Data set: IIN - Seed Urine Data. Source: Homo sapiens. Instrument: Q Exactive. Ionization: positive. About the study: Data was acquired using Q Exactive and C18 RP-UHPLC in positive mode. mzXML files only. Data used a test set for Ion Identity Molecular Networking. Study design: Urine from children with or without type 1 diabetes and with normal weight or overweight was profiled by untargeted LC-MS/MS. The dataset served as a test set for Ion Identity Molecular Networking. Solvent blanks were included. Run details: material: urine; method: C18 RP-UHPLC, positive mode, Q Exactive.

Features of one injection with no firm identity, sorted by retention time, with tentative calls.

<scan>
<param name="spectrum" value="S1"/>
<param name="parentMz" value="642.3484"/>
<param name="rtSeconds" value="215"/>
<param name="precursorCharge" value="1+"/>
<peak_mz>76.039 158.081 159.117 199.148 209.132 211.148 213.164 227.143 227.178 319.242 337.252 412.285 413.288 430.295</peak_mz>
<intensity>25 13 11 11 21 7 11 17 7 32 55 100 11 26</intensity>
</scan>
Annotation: Tentatively CC(CCC(=O)NCC(=O)O)C1CCC2C3C(O)CC4CC(OC5OC(C(=O)O)C(O)C(O)C5O)CCC4(C)C3CC(O)C12C or a related isomer (C32H51NO12, [M+H]+). Class: Steroids and steroid derivatives.
Fragment ions: 430.295 C26H40NO4+ | 412.285 C26H38NO3+ | 337.252 C24H33O+ | 319.242 C24H31+ | 227.143 C16H19O+ | 213.164 C16H21+ | 211.148 C16H19+ | 209.132 C16H17+ | 199.148 C15H19+ | 159.117 C12H15+ | 158.081 C7H12NO3+ | 76.039 C2H6NO2+
Possible structures for C32H51NO12 [M+H]+ (probability): CC(CCC(=O)NCC(=O)O)C1CCC2C3C(O)CC4CC(OC5OC(C(=O)O)C(O)C(O)C5O)CCC4(C)C3CC(O)C12C, p=19% | CC(CCC(=O)NCC(=O)O)C1CCC2C3CCC4CC(OC5OC(C(=O)O)C(O)C(O)C5O)CC(O)C4(C)C3CC(O)C12C, p=4% | CC(CCC(=O)NCC(=O)O)C1CCC2C3C(O)CC4CC(O)CCC4(C)C3CC(OC3OC(C(=O)O)C(O)C(O)C3O)C12C (in silico), p=3% | something else, p=74%

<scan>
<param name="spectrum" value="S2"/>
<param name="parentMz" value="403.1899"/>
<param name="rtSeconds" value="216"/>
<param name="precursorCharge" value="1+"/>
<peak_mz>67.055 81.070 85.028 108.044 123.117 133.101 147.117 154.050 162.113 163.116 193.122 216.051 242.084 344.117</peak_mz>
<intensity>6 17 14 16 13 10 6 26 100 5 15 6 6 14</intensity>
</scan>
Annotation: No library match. Tentative formulas, best first: C18H31N2O6S+ (97% of fragment height). Precursor loses C3H9N to 344.117. By mass alone: 162.113 C7H16NO3+, 154.050 C7H8NO3+, 147.117 C11H15+, 133.101 C10H13+, 123.117 C9H15+, 108.044 C6H6NO+, 85.028 C4H5O2+, 81.070 C6H9+, 67.055 C5H7+.

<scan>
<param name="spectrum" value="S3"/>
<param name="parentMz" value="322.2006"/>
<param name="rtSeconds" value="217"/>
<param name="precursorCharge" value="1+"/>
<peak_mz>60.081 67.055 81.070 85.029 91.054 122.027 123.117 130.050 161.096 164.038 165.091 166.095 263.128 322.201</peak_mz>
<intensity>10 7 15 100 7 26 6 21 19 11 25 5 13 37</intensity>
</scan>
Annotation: Likely formula C18H27NO4 ([M+H]+, ion C18H28NO4+).
Fragment ions: 322.201 precursor | 263.128 C15H19O4+ (C3H9N lost) | 165.091 C10H13O2+ | 161.096 C11H13O+ | 130.050 C5H8NO3+ | 123.117 C9H15+ | 91.054 C7H7+ | 85.029 C4H5O2+ | 81.070 C6H9+ | 67.055 C5H7+ | 60.081 C3H10N+

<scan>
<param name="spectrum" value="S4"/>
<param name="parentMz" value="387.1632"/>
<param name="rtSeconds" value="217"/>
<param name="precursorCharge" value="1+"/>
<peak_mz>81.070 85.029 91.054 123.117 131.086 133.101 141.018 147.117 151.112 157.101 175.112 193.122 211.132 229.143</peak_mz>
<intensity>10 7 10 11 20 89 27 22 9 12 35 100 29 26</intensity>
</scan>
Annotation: Tentative composition C16H28NaO9+. Another ion of the same compound would help confirm this.
Fragment ions: 229.143 C12H21O4+ | 193.122 C12H17O2+ | 175.112 C12H15O+ | 157.101 C12H13+ | 151.112 C10H15O+ | 147.117 C11H15+ | 141.018 C6H5O4+ | 133.101 C10H13+ | 131.086 C10H11+ | 123.117 C9H15+ | 91.054 C7H7+ | 85.029 C4H5O2+ | 81.070 C6H9+

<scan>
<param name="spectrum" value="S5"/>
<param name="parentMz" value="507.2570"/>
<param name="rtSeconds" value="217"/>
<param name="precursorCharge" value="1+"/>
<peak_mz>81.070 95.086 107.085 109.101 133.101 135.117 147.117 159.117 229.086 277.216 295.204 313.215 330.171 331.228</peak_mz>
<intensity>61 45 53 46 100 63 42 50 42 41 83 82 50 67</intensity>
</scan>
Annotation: Tentative composition C27H39O9+.
Fragment ions: 331.228 C21H31O3+ | 277.216 C18H29O2+ | 229.086 C14H13O3+ | 159.117 C12H15+ | 147.117 C11H15+ | 135.117 C10H15+ | 133.101 C10H13+ | 109.101 C8H13+ | 107.085 C8H11+ | 95.086 C7H11+ | 81.070 C6H9+
Possible structures (probability): CC12CC(=O)C3C(CCC4CC(OC5OC(C(=O)O)C(O)C(O)C5O)CCC43C)C1CCC2C(=O)CO as [M+H-H2O]+, p=4% | CC12CC(=O)C3C(CCC4CC(O)CCC43C)C1CCC2C(=O)COC1OC(C(=O)O)C(O)C(O)C1O as [M+H-H2O]+, p=4% | Cortolone-3-glucuronide, CC12CC(OC3OC(C(=O)O)C(O)C(O)C3O)CCC1CCC1C2C(=O)CC2(C)C1CCC2(O)C(O)CO as [M+H-2H2O]+, p=4% | something else, p=88%

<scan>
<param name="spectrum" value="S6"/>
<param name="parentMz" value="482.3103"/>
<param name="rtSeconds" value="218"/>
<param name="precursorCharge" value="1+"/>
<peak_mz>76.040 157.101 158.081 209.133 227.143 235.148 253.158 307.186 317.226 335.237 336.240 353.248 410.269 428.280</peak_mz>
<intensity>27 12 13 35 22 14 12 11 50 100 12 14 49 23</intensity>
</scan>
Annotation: Likely formula C26H43NO7 ([M+H]+, ion C26H44NO7+). Class: Steroids and steroid derivatives. A better scan would help confirm this.
Fragment ions: 428.280 C26H38NO4+ (3 H2O lost) | 410.269 C26H36NO3+ (H8O4 lost) | 353.248 C24H33O2+ | 335.237 C24H31O+ | 317.226 C24H29+ | 253.158 C18H21O+ | 235.148 C18H19+ | 227.143 C16H19O+ | 209.133 C16H17+ | 158.081 C7H12NO3+ | 157.101 C12H13+ | 76.040 C2H6NO2+

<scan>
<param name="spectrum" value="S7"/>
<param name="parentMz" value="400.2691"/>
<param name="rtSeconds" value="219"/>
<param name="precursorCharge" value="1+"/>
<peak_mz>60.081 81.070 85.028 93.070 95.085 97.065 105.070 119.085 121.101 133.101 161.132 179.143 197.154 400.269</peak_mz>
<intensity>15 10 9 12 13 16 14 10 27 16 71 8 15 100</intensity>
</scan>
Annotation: Tentatively the lipid CAR 14:2;O2 (C21H37NO6, [M+H]+).
Fragment ions: 400.269 precursor | 197.154 C12H21O2+ | 179.143 C12H19O+ | 161.132 C12H17+ | 133.101 C10H13+ | 121.101 C9H13+ | 119.085 C9H11+ | 105.070 C8H9+ | 97.065 C6H9O+ | 95.085 C7H11+ | 93.070 C7H9+ | 85.028 C4H5O2+ | 81.070 C6H9+ | 60.081 C3H10N+

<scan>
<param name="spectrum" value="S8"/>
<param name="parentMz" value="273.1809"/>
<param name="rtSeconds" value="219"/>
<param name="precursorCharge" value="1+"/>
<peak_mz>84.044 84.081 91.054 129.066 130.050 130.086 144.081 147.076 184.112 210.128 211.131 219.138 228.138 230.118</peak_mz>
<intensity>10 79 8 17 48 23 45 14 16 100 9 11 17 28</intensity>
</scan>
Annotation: The ion is C13H25N2O4+. Class: Carboxylic acids and derivatives.
Fragment ions: 184.112 C13H14N+ (H11NO4 lost) | 147.076 C5H11N2O3+ | 144.081 C10H10N+ | 130.086 C6H12NO2+ | 130.050 C5H8NO3+ | 129.066 C5H9N2O2+ | 91.054 C7H7+ | 84.081 C5H10N+ | 84.044 C4H6NO+

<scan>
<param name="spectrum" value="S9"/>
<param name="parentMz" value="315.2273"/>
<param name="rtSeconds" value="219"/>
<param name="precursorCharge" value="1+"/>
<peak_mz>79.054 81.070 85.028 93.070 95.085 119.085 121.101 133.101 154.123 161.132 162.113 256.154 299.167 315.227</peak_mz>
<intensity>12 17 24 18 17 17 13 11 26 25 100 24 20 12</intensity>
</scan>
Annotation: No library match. Tentative formulas, best first: C16H31N2O4+ (95% of fragment height). Top candidate: [M+H]+ of C16H30N2O4. If C16H31N2O4+: main product ions: 256.154 C13H22NO4+, 162.113 C7H16NO3+, 161.132 C12H17+, 154.123 C9H16NO+, 133.101 C10H13+, 121.101 C9H13+, 119.085 C9H11+, 95.085 C7H11+, 93.070 C7H9+, 85.028 C4H5O2+, 81.070 C6H9+, 79.054 C6H7+. Precursor loses C3H9N to 256.154.

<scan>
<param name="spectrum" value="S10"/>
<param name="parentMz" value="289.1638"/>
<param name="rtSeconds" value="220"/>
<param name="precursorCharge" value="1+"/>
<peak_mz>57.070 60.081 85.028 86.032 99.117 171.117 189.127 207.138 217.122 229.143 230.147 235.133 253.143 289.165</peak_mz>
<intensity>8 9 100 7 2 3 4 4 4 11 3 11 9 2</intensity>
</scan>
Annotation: Tentative composition C14H25O6+. Another ion of the same compound would help confirm this.
Fragment ions: 289.165 precursor | 253.143 C14H21O4+ (2 H2O lost) | 235.133 C14H19O3+ (3 H2O lost) | 229.143 C12H21O4+ (C2H4O2 lost) | 207.138 C13H19O2+ (CH6O4 lost) | 85.028 C4H5O2+ | 57.070 C4H9+

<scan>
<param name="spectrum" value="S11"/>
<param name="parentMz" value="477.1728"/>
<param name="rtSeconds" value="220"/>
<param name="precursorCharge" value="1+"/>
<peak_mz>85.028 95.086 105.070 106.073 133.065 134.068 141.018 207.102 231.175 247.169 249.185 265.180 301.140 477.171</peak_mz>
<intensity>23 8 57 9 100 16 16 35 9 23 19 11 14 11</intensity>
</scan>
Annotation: Likely formula C22H30O10 ([M+Na]+, ion C22H30NaO10+). A better scan would help confirm this.
Fragment ions: 477.171 precursor | 265.180 C16H25O3+ | 249.185 C16H25O2+ | 247.169 C16H23O2+ | 231.175 C16H23O+ | 207.102 C12H15O3+ | 141.018 C6H5O4+ | 133.065 C9H9O+ | 105.070 C8H9+ | 95.086 C7H11+ | 85.028 C4H5O2+

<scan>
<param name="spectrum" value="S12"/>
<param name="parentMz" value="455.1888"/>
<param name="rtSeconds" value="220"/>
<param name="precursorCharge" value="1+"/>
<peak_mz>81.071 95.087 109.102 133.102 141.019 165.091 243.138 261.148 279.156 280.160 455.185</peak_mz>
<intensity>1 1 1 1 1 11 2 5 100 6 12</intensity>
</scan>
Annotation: Tentative composition C20H32NaO10+.
Fragment ions: 455.185 precursor | 279.156 C14H24NaO4+ | 261.148 C16H21O3+ | 165.091 C10H13O2+

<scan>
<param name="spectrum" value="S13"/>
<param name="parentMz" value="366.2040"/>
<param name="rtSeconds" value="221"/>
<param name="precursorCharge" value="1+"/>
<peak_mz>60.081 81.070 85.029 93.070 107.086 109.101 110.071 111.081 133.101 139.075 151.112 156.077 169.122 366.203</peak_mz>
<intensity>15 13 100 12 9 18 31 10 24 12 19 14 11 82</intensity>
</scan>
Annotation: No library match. Formula: undetermined. By mass alone: 169.122 C10H17O2+, 156.077 C6H10N3O2+, 151.112 C10H15O+, 133.101 C10H13+, 111.081 C7H11O+, 110.071 C5H8N3+, 109.101 C8H13+, 107.086 C8H11+, 93.070 C7H9+, 85.029 C4H5O2+, 81.070 C6H9+, 60.081 C3H10N+. Possible markers: 110.071 (histidine immonium), 85.029 (the acylcarnitine marker).

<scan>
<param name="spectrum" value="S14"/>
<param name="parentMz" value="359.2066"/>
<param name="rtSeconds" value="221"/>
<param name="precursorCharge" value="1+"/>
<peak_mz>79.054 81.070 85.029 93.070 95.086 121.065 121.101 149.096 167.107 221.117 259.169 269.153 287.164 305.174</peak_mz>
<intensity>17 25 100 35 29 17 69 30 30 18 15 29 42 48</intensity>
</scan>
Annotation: Likely formula C18H30O7 ([M+H]+, ion C18H31O7+).
Fragment ions: 305.174 C18H25O4+ (3 H2O lost) | 287.164 C18H23O3+ (H8O4 lost) | 269.153 C18H21O2+ (H10O5 lost) | 259.169 C17H23O2+ | 167.107 C10H15O2+ | 149.096 C10H13O+ | 121.101 C9H13+ | 121.065 C8H9O+ | 95.086 C7H11+ | 93.070 C7H9+ | 85.029 C4H5O2+ | 81.070 C6H9+ | 79.054 C6H7+

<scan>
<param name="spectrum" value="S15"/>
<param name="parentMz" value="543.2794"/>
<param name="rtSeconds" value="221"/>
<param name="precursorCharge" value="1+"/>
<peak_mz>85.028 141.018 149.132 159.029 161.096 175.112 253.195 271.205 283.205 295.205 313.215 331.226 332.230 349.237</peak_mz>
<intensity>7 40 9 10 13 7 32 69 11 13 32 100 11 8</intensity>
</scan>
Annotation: Tentatively Cortolone-3-glucuronide, CC12CC(OC3OC(C(=O)O)C(O)C(O)C3O)CCC1CCC1C2C(=O)CC2(C)C1CCC2(O)C(O)CO or a related isomer (C27H42O11, [M+H]+). Class: Steroids and steroid derivatives.
Fragment ions: 349.237 C21H33O4+ | 331.226 C21H31O3+ | 313.215 C21H29O2+ | 295.205 C21H27O+ | 283.205 C20H27O+ | 271.205 C19H27O+ | 253.195 C19H25+ | 175.112 C12H15O+ | 161.096 C11H13O+ | 159.029 C6H7O5+ | 149.132 C11H17+ | 141.018 C6H5O4+ | 85.028 C4H5O2+
Possible structures for C27H42O11 [M+H]+ (probability): CC12CCC(OC3OC(C(=O)O)C(O)C(O)C3O)CC1CCC1C2C(=O)CC2(C)C1CCC2(O)C(O)CO, p=23% | Cortolone-3-glucuronide, CC12CC(OC3OC(C(=O)O)C(O)C(O)C3O)CCC1CCC1C2C(=O)CC2(C)C1CCC2(O)C(O)CO, p=13% | CC12CCC(O)CC1CCC1C2C(O)CC2(C)C1CCC2(O)C(=O)COC1OC(C(=O)O)C(O)C(O)C1O, p=5% | something else, p=59%

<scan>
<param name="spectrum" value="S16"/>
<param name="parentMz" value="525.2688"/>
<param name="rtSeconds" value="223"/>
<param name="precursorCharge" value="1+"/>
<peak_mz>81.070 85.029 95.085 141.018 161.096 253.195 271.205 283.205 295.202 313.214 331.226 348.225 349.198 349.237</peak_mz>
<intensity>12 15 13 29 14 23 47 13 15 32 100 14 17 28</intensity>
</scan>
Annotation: Likely formula C27H40O10 ([M+H]+, ion C27H41O10+). Class: Steroids and steroid derivatives.
Fragment ions: 349.237 C21H33O4+ | 331.226 C21H31O3+ | 283.205 C20H27O+ | 271.205 C19H27O+ | 253.195 C19H25+ | 161.096 C11H13O+ | 141.018 C6H5O4+ | 95.085 C7H11+ | 85.029 C4H5O2+ | 81.070 C6H9+
Possible structures (probability): CC12CC(=O)C3C(CCC4CC(OC5OC(C(=O)O)C(O)C(O)C5O)CCC43C)C1CCC2C(=O)CO as [M+H]+, p=17% | Cortolone-3-glucuronide, CC12CC(OC3OC(C(=O)O)C(O)C(O)C3O)CCC1CCC1C2C(=O)CC2(C)C1CCC2(O)C(O)CO as [M+H-H2O]+, p=11% | CC12CC(=O)C3C(CCC4CC(O)CCC43C)C1CCC2C(=O)COC1OC(C(=O)O)C(O)C(O)C1O as [M+H]+, p=10% | something else, p=62%

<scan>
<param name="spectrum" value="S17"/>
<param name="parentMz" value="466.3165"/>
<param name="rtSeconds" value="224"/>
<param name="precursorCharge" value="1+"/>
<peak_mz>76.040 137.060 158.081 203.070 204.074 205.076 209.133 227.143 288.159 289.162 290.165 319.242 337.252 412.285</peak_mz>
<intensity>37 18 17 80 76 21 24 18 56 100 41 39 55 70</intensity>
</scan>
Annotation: Tentative composition C26H44NO6+. A better scan would help confirm this.
Fragment ions: 412.285 C26H38NO3+ (3 H2O lost) | 337.252 C24H33O+ | 319.242 C24H31+ | 227.143 C16H19O+ | 209.133 C16H17+ | 203.070 C12H11O3+ | 158.081 C7H12NO3+ | 137.060 C8H9O2+ | 76.040 C2H6NO2+

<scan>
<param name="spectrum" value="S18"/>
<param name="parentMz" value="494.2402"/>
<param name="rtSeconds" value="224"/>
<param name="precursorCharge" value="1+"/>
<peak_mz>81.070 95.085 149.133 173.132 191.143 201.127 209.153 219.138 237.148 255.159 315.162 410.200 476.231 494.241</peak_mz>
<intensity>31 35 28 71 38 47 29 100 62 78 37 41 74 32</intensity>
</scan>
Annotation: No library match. Tentative formulas, best first: C22H40NO9S+ (100% of fragment height). Precursor loses H2O to 476.231. By mass alone: 173.132 C13H17+, 149.133 C11H17+, 95.085 C7H11+, 81.070 C6H9+.

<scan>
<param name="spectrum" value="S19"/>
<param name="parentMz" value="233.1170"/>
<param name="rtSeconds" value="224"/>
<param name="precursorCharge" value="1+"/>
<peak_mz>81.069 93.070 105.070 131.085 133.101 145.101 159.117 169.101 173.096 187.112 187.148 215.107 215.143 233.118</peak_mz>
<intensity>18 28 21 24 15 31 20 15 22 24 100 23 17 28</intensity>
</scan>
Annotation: The ion is C14H17O3+.
Fragment ions: 233.118 precursor | 215.107 C14H15O2+ (H2O lost) | 187.112 C13H15O+ (CH2O2 lost) | 173.096 C12H13O+ (C2H4O2 lost) | 169.101 C13H13+ (CH2O2 + H2O lost) | 159.117 C12H15+ (C2H2O3 lost) | 145.101 C11H13+ (C3H4O3 lost) | 133.101 C10H13+ | 131.085 C10H11+ | 105.070 C8H9+ | 93.070 C7H9+ | 81.069 C6H9+

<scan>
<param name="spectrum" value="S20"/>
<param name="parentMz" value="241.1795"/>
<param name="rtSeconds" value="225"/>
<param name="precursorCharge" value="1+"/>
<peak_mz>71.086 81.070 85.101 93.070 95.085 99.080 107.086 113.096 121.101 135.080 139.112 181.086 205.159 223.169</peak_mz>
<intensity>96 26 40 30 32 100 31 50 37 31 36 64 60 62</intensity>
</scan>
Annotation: Tentatively the lipid FA 14:2;O (C14H24O3, [M+H]+).
Fragment ions: 223.169 C14H23O2+ (H2O lost) | 205.159 C14H21O+ (2 H2O lost) | 139.112 C9H15O+ | 121.101 C9H13+ | 113.096 C7H13O+ | 107.086 C8H11+ | 99.080 C6H11O+ | 95.085 C7H11+ | 93.070 C7H9+ | 85.101 C6H13+ | 81.070 C6H9+ | 71.086 C5H11+

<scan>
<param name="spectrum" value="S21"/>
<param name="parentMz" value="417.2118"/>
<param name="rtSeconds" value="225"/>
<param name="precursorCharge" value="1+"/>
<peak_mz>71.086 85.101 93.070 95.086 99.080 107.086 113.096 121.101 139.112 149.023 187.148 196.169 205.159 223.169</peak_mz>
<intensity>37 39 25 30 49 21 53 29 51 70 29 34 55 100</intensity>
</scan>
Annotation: Likely formula C20H32O9 ([M+H]+, ion C20H33O9+).
Fragment ions: 223.169 C14H23O2+ | 205.159 C14H21O+ | 187.148 C14H19+ | 149.023 C8H5O3+ | 139.112 C9H15O+ | 121.101 C9H13+ | 113.096 C7H13O+ | 107.086 C8H11+ | 99.080 C6H11O+ | 95.086 C7H11+ | 93.070 C7H9+ | 85.101 C6H13+ | 71.086 C5H11+

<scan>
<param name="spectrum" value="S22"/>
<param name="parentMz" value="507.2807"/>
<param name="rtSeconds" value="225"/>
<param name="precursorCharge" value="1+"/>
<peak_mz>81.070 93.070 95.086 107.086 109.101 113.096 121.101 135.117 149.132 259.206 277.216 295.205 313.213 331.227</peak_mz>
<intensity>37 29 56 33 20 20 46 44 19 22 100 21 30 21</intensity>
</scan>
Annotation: Likely formula C24H42O11 ([M+H]+, ion C24H43O11+).
Fragment ions: 331.227 C21H31O3+ | 295.205 C21H27O+ | 277.216 C18H29O2+ | 259.206 C18H27O+ | 149.132 C11H17+ | 135.117 C10H15+ | 121.101 C9H13+ | 113.096 C7H13O+ | 109.101 C8H13+ | 107.086 C8H11+ | 95.086 C7H11+ | 93.070 C7H9+ | 81.070 C6H9+

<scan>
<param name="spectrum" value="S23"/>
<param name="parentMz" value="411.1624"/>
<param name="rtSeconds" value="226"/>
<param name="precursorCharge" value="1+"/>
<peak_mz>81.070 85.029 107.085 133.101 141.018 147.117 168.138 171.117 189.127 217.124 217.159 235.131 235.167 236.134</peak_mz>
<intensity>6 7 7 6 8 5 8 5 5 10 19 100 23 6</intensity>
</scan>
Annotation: Likely formula C18H28O9 ([M+Na]+, ion C18H28NaO9+).
Fragment ions: 235.167 C13H24NaO2+ | 235.131 C12H20NaO3+ | 217.159 C15H21O+ | 189.127 C13H17O+ | 171.117 C13H15+ | 147.117 C11H15+ | 141.018 C6H5O4+ | 133.101 C10H13+ | 107.085 C8H11+ | 85.029 C4H5O2+ | 81.070 C6H9+

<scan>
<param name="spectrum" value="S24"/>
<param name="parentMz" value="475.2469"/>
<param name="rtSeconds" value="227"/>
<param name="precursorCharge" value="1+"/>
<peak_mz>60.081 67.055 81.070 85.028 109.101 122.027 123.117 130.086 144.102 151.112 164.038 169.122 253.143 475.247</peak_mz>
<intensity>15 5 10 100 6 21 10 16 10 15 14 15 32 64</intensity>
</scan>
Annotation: Likely formula C22H38N2O7S ([M+H]+, ion C22H39N2O7S+).
Fragment ions: 475.247 precursor | 253.143 C14H21O4+ | 169.122 C10H17O2+ | 164.038 C5H10NO3S+ | 151.112 C10H15O+ | 144.102 C7H14NO2+ | 130.086 C6H12NO2+ | 123.117 C9H15+ | 122.027 C3H8NO2S+ | 109.101 C8H13+ | 85.028 C4H5O2+ | 81.070 C6H9+ | 67.055 C5H7+ | 60.081 C3H10N+
Possible structures for C22H38N2O7S [M+H]+ (probability): CCCCCC=CC(CC(=O)OC(CC(=O)[O-])C[N+](C)(C)C)SCC(NC(C)=O)C(=O)O (in silico), p=15% | something else, p=85%

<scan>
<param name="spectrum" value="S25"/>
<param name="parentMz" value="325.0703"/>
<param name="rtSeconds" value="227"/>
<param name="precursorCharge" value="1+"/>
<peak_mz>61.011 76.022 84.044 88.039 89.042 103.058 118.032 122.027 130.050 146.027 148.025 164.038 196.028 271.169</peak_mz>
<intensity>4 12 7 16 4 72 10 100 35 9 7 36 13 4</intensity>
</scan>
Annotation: Tentatively CSCCCCNC(=S)SCC(NC(C)=O)C(=O)O (C11H20N2O3S3, [M+H]+). Class: Carboxylic acids and derivatives.
Fragment ions: 196.028 C6H14NS3+ | 164.038 C5H10NO3S+ | 148.025 C5H10NS2+ | 146.027 C5H8NO2S+ | 130.050 C5H8NO3+ | 122.027 C3H8NO2S+ | 118.032 C4H8NOS+ | 103.058 C5H11S+ | 88.039 C3H6NO2+ | 84.044 C4H6NO+ | 76.022 C2H6NS+
Possible structures for C11H20N2O3S3 [M+H]+ (probability): CSCCCCNC(=S)SCC(NC(C)=O)C(=O)O, p=64% | something else, p=36%

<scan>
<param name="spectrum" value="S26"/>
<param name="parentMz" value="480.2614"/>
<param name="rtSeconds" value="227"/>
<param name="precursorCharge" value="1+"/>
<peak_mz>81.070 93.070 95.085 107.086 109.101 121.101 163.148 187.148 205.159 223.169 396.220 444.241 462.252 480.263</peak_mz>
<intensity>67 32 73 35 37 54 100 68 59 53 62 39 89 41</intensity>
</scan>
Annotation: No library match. Tentative formulas, best first: C22H42NO8S+ (100% of fragment height). Precursor loses H2O to 462.252, 2 H2O to 444.241. By mass alone: 163.148 C12H19+, 121.101 C9H13+, 109.101 C8H13+, 107.086 C8H11+, 95.085 C7H11+, 93.070 C7H9+, 81.070 C6H9+.

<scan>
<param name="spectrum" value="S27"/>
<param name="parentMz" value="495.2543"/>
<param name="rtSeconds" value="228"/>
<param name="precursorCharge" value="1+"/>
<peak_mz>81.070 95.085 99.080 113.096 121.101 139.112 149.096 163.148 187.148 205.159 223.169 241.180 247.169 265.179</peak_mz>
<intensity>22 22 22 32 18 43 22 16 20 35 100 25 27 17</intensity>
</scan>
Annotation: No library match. Tentative formulas, best first: C21H39N2O11+ (100% of fragment height). If C21H39N2O11+: main product ions: 265.179 C16H25O3+, 247.169 C16H23O2+, 241.180 C14H25O3+, 223.169 C14H23O2+, 205.159 C14H21O+, 187.148 C14H19+, 163.148 C12H19+, 149.096 C10H13O+, 139.112 C9H15O+, 121.101 C9H13+, 113.096 C7H13O+, 99.080 C6H11O+, 95.085 C7H11+, 81.070 C6H9+.

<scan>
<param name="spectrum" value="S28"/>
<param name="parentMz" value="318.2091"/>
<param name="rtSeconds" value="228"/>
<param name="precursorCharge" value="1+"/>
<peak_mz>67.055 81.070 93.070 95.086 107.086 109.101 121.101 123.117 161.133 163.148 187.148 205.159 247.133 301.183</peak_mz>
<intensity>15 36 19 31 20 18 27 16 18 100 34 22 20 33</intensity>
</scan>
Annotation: Likely formula C16H28O3S ([M+NH4]+, ion C16H32NO3S+).
Fragment ions: 301.183 C16H29O3S+ (NH3 lost) | 205.159 C14H21O+ | 187.148 C14H19+ | 163.148 C12H19+ | 161.133 C12H17+ | 123.117 C9H15+ | 121.101 C9H13+ | 109.101 C8H13+ | 107.086 C8H11+ | 95.086 C7H11+ | 93.070 C7H9+ | 81.070 C6H9+ | 67.055 C5H7+

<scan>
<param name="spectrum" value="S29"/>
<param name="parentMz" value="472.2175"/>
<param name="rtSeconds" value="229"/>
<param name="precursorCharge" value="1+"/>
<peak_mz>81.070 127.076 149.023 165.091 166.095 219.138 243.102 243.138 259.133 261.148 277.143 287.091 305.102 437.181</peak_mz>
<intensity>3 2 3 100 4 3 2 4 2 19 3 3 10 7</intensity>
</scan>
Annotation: Tentatively alpha-CEHC glucuronide, Cc1c(C)c2c(c(C)c1OC1OC(C(=O)O)C(O)C(O)C1O)CCC(C)(CCC(=O)O)O2 or a related isomer (C22H30O10, [M+NH4]+). Class: Organooxygen compounds.
Fragment ions: 437.181 C22H29O9+ (H2O + NH3 lost) | 261.148 C16H21O3+ | 243.138 C16H19O2+ | 165.091 C10H13O2+
Possible structures for C22H30O10 [M+NH4]+ (probability): alpha-CEHC glucuronide, Cc1c(C)c2c(c(C)c1OC1OC(C(=O)O)C(O)C(O)C1O)CCC(C)(CCC(=O)O)O2, p=13% | something else, p=87%
